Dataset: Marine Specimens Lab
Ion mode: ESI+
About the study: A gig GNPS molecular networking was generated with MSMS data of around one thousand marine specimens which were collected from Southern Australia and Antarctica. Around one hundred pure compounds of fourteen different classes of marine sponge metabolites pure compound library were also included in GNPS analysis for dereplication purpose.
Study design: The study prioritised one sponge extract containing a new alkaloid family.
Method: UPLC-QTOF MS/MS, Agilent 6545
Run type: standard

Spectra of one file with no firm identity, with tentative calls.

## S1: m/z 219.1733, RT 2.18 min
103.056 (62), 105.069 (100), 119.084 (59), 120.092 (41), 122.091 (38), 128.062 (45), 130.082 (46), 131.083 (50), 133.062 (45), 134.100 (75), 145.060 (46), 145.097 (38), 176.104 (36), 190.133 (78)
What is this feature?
Ion formula probably C15H23O+. Much of the strong signal is not assigned to this ion.

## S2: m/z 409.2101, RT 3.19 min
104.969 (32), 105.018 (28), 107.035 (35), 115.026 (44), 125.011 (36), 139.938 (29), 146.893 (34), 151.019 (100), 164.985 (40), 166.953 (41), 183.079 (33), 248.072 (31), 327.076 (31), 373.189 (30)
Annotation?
Neutral losses: 2 H2O to 373.189. By mass alone: 105.018 C3H5O4+.
